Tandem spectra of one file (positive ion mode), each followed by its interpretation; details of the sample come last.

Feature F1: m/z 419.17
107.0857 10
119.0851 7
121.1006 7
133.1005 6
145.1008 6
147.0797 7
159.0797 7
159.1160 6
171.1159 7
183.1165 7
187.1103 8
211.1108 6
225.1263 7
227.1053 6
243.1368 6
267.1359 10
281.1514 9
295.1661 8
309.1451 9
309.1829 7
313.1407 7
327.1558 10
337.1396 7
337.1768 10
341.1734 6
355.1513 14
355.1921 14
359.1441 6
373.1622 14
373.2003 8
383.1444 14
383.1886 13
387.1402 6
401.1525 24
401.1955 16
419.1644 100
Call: Small ions: 119.0851 C9H11+, 107.0857 C8H11+. Formula: undetermined. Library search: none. RT = 6.2 min

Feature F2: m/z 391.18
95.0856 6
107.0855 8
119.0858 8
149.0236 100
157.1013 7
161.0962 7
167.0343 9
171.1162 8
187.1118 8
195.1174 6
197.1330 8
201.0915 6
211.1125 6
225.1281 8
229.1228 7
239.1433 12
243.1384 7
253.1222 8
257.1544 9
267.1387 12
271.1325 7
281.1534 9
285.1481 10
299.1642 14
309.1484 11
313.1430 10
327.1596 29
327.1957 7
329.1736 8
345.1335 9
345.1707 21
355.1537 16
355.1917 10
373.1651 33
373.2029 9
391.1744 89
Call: Small ions: 119.0858 C9H11+, 107.0855 C8H11+, 95.0856 C7H11+. Formula: undetermined. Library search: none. RT = 6.2 min

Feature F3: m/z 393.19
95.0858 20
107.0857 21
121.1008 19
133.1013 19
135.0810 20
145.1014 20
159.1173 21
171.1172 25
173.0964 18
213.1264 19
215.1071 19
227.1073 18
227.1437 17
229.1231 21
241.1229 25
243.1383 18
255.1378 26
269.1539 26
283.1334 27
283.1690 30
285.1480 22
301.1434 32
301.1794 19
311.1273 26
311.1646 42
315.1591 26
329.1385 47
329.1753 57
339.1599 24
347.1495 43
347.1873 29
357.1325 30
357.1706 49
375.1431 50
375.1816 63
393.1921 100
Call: Small ions: 171.1172 C13H15+, 159.1173 C12H15+, 135.0810 C9H11O+, 133.1013 C10H13+, 121.1008 C9H13+, 107.0857 C8H11+, 95.0858 C7H11+. Formula: undetermined. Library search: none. RT = 6.2 min

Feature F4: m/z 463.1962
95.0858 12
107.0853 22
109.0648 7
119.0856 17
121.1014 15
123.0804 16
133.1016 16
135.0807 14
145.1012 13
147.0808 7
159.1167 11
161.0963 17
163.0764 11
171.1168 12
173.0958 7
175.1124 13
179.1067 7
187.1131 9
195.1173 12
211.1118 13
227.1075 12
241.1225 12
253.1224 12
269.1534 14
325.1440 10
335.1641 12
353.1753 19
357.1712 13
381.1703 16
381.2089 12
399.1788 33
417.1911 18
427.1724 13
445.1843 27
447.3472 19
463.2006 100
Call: Small ions: 171.1168 C13H15+, 159.1167 C12H15+, 135.0807 C9H11O+, 133.1016 C10H13+, 123.0804 C8H11O+, 121.1014 C9H13+, 119.0856 C9H11+, 109.0648 C7H9O+, 107.0853 C8H11+, 95.0858 C7H11+. Formula: undetermined. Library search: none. RT = 6.2 min

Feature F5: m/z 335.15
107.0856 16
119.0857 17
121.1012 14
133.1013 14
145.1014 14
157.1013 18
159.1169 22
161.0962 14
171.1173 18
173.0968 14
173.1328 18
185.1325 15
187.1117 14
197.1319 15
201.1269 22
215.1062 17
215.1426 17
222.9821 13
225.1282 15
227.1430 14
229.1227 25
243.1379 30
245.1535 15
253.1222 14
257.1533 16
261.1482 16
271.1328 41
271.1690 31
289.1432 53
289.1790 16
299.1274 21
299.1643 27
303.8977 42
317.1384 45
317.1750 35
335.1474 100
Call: Small ions: 173.1328 C13H17+, 171.1173 C13H15+, 159.1169 C12H15+, 133.1013 C10H13+, 121.1012 C9H13+, 119.0857 C9H11+, 107.0856 C8H11+. Formula: undetermined. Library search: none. RT = 6.2 min

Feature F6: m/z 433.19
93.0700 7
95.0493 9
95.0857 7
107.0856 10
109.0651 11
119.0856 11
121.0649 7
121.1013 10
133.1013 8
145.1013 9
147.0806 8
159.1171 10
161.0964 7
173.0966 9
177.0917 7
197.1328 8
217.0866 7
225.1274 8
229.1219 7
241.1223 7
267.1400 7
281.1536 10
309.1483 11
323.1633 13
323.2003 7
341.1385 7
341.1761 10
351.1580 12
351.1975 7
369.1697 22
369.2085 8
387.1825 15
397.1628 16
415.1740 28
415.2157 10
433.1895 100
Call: Small ions: 159.1171 C12H15+, 133.1013 C10H13+, 121.1013 C9H13+, 121.0649 C8H9O+, 119.0856 C9H11+, 109.0651 C7H9O+, 107.0856 C8H11+, 95.0857 C7H11+, 95.0493 C6H7O+, 93.0700 C7H9+. Formula: undetermined. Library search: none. RT = 6.2 min

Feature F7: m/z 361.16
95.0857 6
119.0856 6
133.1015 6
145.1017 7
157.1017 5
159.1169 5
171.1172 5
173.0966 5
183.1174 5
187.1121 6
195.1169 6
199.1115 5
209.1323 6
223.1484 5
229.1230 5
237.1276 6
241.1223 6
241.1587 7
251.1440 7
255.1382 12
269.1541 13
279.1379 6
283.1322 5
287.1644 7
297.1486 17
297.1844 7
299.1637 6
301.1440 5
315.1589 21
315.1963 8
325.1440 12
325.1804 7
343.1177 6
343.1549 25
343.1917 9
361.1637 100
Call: Small ions: 171.1172 C13H15+, 159.1169 C12H15+, 133.1015 C10H13+, 119.0856 C9H11+, 95.0857 C7H11+. Formula: undetermined. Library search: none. RT = 6.2 min

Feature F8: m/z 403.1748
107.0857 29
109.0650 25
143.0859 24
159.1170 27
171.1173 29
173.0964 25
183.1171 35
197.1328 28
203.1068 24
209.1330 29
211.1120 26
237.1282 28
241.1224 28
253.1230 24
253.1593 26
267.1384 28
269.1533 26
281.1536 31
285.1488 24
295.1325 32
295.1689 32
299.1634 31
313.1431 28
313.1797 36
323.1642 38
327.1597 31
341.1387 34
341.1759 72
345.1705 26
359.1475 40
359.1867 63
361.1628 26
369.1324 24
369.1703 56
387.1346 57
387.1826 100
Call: Likely metal adduct ion. RT = 6.2 min

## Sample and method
Source given for the study: environmental samples
MS platform: Q Exactive
Extract: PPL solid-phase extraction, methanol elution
Material: seawater dissolved organic matter
Method: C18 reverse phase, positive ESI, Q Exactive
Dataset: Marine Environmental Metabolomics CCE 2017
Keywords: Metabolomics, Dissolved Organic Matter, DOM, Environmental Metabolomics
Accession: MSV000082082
